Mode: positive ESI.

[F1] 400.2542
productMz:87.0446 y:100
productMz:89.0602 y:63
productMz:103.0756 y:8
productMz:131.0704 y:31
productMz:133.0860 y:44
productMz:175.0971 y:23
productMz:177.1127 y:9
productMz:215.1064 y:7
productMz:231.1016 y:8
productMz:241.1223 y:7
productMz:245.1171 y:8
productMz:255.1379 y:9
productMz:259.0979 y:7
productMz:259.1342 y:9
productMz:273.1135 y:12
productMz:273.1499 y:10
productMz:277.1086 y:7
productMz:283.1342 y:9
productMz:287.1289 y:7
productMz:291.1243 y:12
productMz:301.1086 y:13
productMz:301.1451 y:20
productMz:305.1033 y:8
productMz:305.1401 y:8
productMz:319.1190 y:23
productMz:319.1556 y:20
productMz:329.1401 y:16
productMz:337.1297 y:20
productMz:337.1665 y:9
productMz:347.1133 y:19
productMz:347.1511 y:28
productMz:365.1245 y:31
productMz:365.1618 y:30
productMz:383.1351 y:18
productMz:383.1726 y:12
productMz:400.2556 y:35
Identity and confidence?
Ion C17H38NO9+, likely [M+NH4]+ of C17H34O9; structure open. Retention time: 274 s.

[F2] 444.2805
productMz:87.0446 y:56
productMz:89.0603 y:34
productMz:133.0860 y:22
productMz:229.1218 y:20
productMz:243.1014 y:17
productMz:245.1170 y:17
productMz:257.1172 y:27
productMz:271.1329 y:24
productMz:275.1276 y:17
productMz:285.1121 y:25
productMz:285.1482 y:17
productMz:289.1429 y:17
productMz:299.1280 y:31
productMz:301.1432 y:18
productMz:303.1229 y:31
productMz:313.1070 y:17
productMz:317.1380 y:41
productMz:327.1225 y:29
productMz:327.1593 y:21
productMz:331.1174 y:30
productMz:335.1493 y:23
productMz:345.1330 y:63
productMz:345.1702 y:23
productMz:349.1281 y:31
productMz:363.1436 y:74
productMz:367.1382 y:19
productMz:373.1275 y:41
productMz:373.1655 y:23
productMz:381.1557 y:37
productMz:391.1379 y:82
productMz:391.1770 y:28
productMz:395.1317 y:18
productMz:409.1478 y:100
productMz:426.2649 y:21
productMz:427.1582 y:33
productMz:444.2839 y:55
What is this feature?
Ion C19H42NO10+, likely [M+NH4]+ of C19H38O10; structure open. Some main peaks are unassigned, so the spectrum may be mixed. Retention time: 289 s.

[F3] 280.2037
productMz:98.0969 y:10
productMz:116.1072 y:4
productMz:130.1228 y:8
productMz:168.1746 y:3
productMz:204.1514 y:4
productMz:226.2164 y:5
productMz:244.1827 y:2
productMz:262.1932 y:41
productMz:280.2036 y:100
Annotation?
Neutral losses: H2O to 262.1932. Small ions: 130.1228 C7H16NO+, 116.1072 C6H14NO+, 98.0969 C6H12N+. Formula candidates: C14H31ClNO2+ (score 0.20, explains 76%). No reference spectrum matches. Retention time: 361 s.

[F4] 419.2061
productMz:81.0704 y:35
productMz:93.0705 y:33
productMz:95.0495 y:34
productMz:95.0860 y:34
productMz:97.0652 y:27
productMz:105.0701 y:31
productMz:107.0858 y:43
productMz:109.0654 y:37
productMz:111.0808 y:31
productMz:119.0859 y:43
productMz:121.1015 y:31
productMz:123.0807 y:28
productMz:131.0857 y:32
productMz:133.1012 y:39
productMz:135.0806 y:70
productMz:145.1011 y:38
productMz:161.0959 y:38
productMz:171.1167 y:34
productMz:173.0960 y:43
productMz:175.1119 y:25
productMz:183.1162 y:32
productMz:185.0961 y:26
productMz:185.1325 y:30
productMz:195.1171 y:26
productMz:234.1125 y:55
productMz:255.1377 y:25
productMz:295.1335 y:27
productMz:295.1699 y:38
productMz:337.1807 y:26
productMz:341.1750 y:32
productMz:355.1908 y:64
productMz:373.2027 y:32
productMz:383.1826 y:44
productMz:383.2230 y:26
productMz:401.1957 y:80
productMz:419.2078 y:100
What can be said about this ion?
Ion C23H31O7+, likely [M+H]+ of C23H30O7; structure open. (p = 0.84). Retention time: 440 s.
Peak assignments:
  m/z 81.0704 C6H9+
  m/z 93.0705 C7H9+
  m/z 95.0495 C6H7O+
  m/z 95.0860 C7H11+
  m/z 97.0652 C6H9O+
  m/z 105.0701 C8H9+
  m/z 107.0858 C8H11+
  m/z 109.0654 C7H9O+
  m/z 111.0808 C7H11O+
  m/z 119.0859 C9H11+
  m/z 121.1015 C9H13+
  m/z 123.0807 C8H11O+
  m/z 131.0857 C10H11+
  m/z 135.0806 C9H11O+
  m/z 161.0959 C11H13O+
  m/z 171.1167 C13H15+
  m/z 173.0960 C12H13O+
  m/z 175.1119 C12H15O+
  m/z 185.0961 C13H13O+
  m/z 185.1325 C14H17+
  m/z 195.1171 C15H15+
  m/z 295.1699 C20H23O2+
  m/z 337.1807 C22H25O3+
  m/z 341.1750 C21H25O4+
  m/z 355.1908 C22H27O4+
  m/z 373.2027 C22H29O5+
  m/z 401.1957 C23H29O6+
  m/z 419.2078 C23H31O7+ precursor

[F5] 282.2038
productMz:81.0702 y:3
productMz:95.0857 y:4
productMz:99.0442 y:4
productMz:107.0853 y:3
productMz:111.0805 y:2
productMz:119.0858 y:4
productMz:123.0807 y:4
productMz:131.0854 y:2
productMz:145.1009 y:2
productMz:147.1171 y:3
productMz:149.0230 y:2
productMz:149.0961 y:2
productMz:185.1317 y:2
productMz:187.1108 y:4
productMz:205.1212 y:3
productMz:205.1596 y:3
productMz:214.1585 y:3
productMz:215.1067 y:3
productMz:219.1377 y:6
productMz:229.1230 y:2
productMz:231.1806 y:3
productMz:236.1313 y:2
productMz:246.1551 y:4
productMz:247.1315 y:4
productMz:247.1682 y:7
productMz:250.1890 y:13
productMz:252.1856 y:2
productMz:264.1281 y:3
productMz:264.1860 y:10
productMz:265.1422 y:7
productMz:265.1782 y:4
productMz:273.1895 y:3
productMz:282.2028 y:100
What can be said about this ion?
Neutral losses: NH3 to 265.1782, H2O + NH3 to 247.1682. Small ions: 81.0702 C6H9+. Formula: undetermined. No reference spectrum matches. Retention time: 515 s.

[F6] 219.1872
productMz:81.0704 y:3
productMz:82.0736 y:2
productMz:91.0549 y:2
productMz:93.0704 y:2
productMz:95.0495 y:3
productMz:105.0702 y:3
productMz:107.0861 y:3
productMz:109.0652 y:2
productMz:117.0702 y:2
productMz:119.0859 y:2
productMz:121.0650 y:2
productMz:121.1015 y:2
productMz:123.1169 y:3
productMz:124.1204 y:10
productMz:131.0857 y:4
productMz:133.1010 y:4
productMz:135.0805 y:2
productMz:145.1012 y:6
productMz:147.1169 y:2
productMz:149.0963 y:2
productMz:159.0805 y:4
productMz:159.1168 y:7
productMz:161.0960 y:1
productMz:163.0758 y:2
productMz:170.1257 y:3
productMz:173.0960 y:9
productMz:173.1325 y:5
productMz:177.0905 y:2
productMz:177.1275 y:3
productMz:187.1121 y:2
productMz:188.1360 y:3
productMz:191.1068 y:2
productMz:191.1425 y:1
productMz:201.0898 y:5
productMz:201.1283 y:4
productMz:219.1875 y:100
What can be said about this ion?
Small ions: 173.1325 C13H17+, 159.1168 C12H15+, 147.1169 C11H15+, 131.0857 C10H11+, 123.1169 C9H15+, 121.1015 C9H13+, 119.0859 C9H11+, 117.0702 C9H9+, 107.0861 C8H11+, 105.0702 C8H9+, 93.0704 C7H9+, 91.0549 C7H7+, 81.0704 C6H9+. Formula: undetermined. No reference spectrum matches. Retention time: 517 s.

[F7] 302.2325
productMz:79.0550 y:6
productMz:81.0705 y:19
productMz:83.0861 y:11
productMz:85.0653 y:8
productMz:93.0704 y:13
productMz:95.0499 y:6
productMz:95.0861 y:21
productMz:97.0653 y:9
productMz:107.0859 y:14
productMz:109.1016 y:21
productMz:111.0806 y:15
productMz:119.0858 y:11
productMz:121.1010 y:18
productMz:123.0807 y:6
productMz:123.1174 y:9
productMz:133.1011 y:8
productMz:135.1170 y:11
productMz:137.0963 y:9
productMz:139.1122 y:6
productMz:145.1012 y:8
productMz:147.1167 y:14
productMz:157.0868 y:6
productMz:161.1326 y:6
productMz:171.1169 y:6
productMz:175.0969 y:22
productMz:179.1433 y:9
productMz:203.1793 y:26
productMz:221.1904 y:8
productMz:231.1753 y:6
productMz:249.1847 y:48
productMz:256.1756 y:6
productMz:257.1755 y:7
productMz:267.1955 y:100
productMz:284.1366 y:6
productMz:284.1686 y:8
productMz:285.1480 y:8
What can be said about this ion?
Ion C16H32NO4+, likely [M+NH4]+ of C16H28O4; structure open. (p = 0.87). Retention time: 518 s.
Peak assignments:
  m/z 79.0550 C6H7+
  m/z 81.0705 C6H9+
  m/z 83.0861 C6H11+
  m/z 85.0653 C5H9O+
  m/z 93.0704 C7H9+
  m/z 95.0499 C6H7O+
  m/z 95.0861 C7H11+
  m/z 97.0653 C6H9O+
  m/z 107.0859 C8H11+
  m/z 109.1016 C8H13+
  m/z 111.0806 C7H11O+
  m/z 119.0858 C9H11+
  m/z 121.1010 C9H13+
  m/z 123.0807 C8H11O+
  m/z 123.1174 C9H15+
  m/z 135.1170 C10H15+
  m/z 137.0963 C9H13O+
  m/z 139.1122 C9H15O+
  m/z 147.1167 C11H15+
  m/z 157.0868 C8H13O3+
  m/z 161.1326 C12H17+
  m/z 171.1169 C13H15+
  m/z 175.0969 C8H15O4+
  m/z 203.1793 C15H23+
  m/z 221.1904 C15H25O+
  m/z 231.1753 C16H23O+
  m/z 249.1847 C16H25O2+
  m/z 257.1755 C14H25O4+
  m/z 267.1955 C16H27O3+

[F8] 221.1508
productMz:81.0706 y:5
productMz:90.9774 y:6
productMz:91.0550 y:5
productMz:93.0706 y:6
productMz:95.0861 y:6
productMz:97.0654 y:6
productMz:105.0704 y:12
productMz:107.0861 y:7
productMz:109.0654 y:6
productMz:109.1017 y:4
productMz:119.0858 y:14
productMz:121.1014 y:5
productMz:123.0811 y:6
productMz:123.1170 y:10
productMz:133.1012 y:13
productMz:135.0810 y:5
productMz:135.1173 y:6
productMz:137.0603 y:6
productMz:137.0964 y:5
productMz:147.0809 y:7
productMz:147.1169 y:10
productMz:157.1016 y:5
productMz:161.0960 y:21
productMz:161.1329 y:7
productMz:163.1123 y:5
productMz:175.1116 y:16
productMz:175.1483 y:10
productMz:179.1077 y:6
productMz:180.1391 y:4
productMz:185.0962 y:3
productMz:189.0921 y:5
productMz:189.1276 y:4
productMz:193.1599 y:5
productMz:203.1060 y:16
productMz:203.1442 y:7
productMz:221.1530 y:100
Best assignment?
Ion C12H22NaO2+, likely [M+Na]+ of C12H22O2; structure open. Retention time: 521 s.

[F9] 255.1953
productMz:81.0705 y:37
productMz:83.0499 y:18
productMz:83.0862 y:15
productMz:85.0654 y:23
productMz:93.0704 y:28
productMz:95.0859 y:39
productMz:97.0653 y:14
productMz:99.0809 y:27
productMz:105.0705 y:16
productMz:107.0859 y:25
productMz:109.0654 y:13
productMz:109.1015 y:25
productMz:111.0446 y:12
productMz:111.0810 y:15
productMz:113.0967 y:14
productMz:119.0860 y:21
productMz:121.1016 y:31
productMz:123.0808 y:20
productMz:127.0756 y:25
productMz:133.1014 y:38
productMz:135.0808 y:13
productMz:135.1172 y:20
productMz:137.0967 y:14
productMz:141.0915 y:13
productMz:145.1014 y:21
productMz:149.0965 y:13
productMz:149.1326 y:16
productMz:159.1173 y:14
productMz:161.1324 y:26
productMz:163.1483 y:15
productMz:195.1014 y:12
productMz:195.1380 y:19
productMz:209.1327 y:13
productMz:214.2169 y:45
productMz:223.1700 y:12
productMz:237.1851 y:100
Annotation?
Ion C15H27O3+, likely [M+H]+ of C15H26O3; structure open. (p = 0.89). Retention time: 527 s.
Chance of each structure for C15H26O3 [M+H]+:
  4-hydroxybut-2-enyl undec-10-enoate, C=CCCCCCCCCC(=O)OCC=CCO (0.06)
  none of these (0.94)
Peak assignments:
  m/z 81.0705 C6H9+
  m/z 83.0499 C5H7O+
  m/z 83.0862 C6H11+
  m/z 85.0654 C5H9O+
  m/z 93.0704 C7H9+
  m/z 95.0859 C7H11+
  m/z 97.0653 C6H9O+
  m/z 99.0809 C6H11O+
  m/z 105.0705 C8H9+
  m/z 107.0859 C8H11+
  m/z 109.0654 C7H9O+
  m/z 109.1015 C8H13+
  m/z 111.0446 C6H7O2+
  m/z 111.0810 C7H11O+
  m/z 113.0967 C7H13O+
  m/z 119.0860 C9H11+
  m/z 121.1016 C9H13+
  m/z 123.0808 C8H11O+
  m/z 127.0756 C7H11O2+
  m/z 135.0808 C9H11O+
  m/z 135.1172 C10H15+
  m/z 137.0967 C9H13O+
  m/z 141.0915 C8H13O2+
  m/z 149.1326 C11H17+
  m/z 159.1173 C12H15+
  m/z 161.1324 C12H17+
  m/z 163.1483 C12H19+
  m/z 195.1380 C12H19O2+
  m/z 223.1700 C14H23O2+
  m/z 237.1851 C15H25O2+

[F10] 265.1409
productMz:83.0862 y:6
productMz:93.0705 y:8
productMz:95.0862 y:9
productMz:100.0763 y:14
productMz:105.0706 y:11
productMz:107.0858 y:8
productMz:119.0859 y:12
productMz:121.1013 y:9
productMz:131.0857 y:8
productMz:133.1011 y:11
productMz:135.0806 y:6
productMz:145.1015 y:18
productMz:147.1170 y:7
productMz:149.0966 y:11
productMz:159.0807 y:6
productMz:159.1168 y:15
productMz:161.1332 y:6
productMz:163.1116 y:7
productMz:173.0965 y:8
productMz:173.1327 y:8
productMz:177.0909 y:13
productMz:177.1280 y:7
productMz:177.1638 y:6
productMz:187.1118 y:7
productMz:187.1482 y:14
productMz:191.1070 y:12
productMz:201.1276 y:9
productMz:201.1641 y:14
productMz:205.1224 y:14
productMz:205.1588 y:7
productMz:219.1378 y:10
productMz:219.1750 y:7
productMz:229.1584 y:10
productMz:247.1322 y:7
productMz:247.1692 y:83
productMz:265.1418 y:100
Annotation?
Best ion formula, uncertain: C13H22NaO4+. Retention time: 535 s.

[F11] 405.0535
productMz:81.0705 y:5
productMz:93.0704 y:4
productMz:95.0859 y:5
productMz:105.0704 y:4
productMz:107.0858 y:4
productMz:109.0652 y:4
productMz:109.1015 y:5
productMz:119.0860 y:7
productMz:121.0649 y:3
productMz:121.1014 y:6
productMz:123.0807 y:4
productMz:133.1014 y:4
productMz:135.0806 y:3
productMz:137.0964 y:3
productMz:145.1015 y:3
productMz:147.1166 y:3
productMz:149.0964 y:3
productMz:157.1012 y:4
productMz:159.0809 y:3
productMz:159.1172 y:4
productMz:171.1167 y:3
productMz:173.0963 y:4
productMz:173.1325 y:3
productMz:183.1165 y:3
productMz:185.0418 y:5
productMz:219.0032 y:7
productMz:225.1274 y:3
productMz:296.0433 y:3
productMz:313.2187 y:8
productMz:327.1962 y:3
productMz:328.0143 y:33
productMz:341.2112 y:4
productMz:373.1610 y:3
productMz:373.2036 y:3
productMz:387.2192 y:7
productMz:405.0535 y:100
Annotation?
Small ions: 173.1325 C13H17+, 159.1172 C12H15+, 157.1012 C12H13+, 149.0964 C10H13O+, 137.0964 C9H13O+, 135.0806 C9H11O+, 123.0807 C8H11O+, 121.1014 C9H13+, 121.0649 C8H9O+, 119.0860 C9H11+, 109.1015 C8H13+, 109.0652 C7H9O+, 107.0858 C8H11+, 105.0704 C8H9+, 95.0859 C7H11+, 93.0704 C7H9+, 81.0705 C6H9+. Formula candidates: C13H17N4O7S2+ (score 0.27, explains 85%). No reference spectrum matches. Retention time: 568 s.

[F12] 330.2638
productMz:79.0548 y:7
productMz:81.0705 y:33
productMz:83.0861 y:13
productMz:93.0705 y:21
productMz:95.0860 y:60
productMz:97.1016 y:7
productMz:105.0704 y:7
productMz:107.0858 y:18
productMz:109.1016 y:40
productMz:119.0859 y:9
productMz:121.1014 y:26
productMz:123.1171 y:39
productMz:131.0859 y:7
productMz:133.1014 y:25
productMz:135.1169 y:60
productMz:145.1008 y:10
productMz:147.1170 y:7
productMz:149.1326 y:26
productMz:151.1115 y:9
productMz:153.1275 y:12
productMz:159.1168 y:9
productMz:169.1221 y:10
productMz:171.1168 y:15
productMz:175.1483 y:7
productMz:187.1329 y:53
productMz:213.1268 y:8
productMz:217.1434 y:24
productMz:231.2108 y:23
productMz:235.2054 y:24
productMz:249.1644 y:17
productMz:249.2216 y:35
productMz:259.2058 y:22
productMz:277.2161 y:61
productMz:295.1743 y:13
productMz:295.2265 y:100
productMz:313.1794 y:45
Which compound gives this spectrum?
Ion C18H36NO4+, likely [M+NH4]+ of C18H32O4; structure open. (p = 0.98). Retention time: 572 s.
Peak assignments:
  m/z 79.0548 C6H7+
  m/z 81.0705 C6H9+
  m/z 83.0861 C6H11+
  m/z 93.0705 C7H9+
  m/z 95.0860 C7H11+
  m/z 97.1016 C7H13+
  m/z 105.0704 C8H9+
  m/z 107.0858 C8H11+
  m/z 109.1016 C8H13+
  m/z 119.0859 C9H11+
  m/z 121.1014 C9H13+
  m/z 123.1171 C9H15+
  m/z 131.0859 C10H11+
  m/z 135.1169 C10H15+
  m/z 147.1170 C11H15+
  m/z 149.1326 C11H17+
  m/z 151.1115 C10H15O+
  m/z 153.1275 C10H17O+
  m/z 159.1168 C12H15+
  m/z 169.1221 C10H17O2+
  m/z 171.1168 C13H15+
  m/z 175.1483 C13H19+
  m/z 187.1329 C10H19O3+
  m/z 217.1434 C11H21O4+
  m/z 231.2108 C17H27+
  m/z 235.2054 C16H27O+
  m/z 249.2216 C17H29O+
  m/z 259.2058 C18H27O+
  m/z 277.2161 C18H29O2+

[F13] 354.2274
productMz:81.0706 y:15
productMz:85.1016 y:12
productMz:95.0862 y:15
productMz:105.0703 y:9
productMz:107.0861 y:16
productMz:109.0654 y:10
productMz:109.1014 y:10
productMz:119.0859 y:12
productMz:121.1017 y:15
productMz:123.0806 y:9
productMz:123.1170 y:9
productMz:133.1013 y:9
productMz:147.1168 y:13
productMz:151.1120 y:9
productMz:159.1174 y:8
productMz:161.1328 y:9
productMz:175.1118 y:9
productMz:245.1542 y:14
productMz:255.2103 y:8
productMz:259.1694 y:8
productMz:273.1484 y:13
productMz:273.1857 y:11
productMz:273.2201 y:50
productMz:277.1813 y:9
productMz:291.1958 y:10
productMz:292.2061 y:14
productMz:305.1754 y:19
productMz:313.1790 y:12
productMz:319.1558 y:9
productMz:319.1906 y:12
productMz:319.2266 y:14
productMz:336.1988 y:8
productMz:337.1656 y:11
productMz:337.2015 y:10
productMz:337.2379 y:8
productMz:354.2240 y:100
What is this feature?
Neutral losses: NH3 to 337.2015, H2O + NH3 to 319.1906. Small ions: 161.1328 C12H17+, 159.1174 C12H15+, 151.1120 C10H15O+, 147.1168 C11H15+, 123.1170 C9H15+, 123.0806 C8H11O+, 121.1017 C9H13+, 119.0859 C9H11+, 109.1014 C8H13+, 109.0654 C7H9O+, 107.0861 C8H11+, 105.0703 C8H9+, 95.0862 C7H11+, 85.1016 C6H13+, 81.0706 C6H9+. Formula: undetermined. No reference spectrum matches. Retention time: 585 s.

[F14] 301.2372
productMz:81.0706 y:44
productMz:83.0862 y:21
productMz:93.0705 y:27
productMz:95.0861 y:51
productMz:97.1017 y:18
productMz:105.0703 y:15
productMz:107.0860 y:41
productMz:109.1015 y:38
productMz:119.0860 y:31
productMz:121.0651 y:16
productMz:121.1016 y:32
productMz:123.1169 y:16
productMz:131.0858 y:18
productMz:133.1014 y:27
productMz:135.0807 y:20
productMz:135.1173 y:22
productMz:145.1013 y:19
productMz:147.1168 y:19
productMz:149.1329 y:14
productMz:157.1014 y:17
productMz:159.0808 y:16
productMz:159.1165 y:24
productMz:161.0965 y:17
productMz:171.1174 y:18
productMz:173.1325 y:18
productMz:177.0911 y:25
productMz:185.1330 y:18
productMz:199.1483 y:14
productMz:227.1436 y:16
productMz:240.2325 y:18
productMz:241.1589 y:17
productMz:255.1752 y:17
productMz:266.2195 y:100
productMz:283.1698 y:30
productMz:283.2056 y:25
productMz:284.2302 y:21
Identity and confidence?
Best ion formula, uncertain: C17H33O4+. (p = 0.82). Retention time: 613 s.
Peak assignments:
  m/z 81.0706 C6H9+
  m/z 83.0862 C6H11+
  m/z 93.0705 C7H9+
  m/z 95.0861 C7H11+
  m/z 97.1017 C7H13+
  m/z 105.0703 C8H9+
  m/z 107.0860 C8H11+
  m/z 109.1015 C8H13+
  m/z 119.0860 C9H11+
  m/z 121.0651 C8H9O+
  m/z 121.1016 C9H13+
  m/z 123.1169 C9H15+
  m/z 131.0858 C10H11+
  m/z 135.0807 C9H11O+
  m/z 135.1173 C10H15+
  m/z 147.1168 C11H15+
  m/z 149.1329 C11H17+
  m/z 157.1014 C12H13+
  m/z 159.1165 C12H15+
  m/z 161.0965 C11H13O+
  m/z 185.1330 C14H17+
  m/z 199.1483 C15H19+

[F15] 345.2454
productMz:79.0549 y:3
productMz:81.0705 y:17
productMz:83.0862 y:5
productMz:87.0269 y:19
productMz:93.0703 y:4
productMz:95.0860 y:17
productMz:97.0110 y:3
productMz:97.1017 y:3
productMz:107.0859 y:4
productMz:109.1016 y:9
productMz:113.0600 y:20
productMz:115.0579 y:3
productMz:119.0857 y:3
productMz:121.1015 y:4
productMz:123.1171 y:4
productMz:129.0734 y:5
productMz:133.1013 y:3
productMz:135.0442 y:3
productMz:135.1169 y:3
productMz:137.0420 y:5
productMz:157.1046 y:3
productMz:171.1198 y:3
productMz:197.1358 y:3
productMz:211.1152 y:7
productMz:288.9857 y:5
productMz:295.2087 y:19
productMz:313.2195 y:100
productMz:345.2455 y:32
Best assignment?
Neutral losses: CH4O to 313.2195. Formula candidates: C19H37O3S+ (score 0.84, explains 82%). Assuming C19H37O3S+: fragment formulas: 313.2195 C18H33O2S+, 137.0420 C8H9S+, 129.0734 C7H13S+, 123.1171 C9H15+, 121.1015 C9H13+, 113.0600 C6H9O2+, 109.1016 C8H13+, 95.0860 C7H11+, 93.0703 C7H9+, 87.0269 C4H7S+, 83.0862 C6H11+, 81.0705 C6H9+. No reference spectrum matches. Retention time: 629 s.

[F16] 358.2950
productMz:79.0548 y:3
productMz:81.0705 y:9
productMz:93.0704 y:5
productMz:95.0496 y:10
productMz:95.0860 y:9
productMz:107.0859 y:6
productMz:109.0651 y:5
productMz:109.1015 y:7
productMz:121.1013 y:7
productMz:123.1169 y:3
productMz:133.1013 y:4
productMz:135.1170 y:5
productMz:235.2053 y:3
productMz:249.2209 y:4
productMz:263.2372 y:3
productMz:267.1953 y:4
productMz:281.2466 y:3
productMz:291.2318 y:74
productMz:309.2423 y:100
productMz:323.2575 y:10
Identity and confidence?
Ion C20H40NO4+, likely [M+NH4]+ of C20H36O4; structure open. Retention time: 646 s.

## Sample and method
Source given for the study: environmental samples
Acquired on: Q Exactive
Preparation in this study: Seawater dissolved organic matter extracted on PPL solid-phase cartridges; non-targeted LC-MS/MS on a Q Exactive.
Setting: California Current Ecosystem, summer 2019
Extract: PPL solid-phase extraction
Material: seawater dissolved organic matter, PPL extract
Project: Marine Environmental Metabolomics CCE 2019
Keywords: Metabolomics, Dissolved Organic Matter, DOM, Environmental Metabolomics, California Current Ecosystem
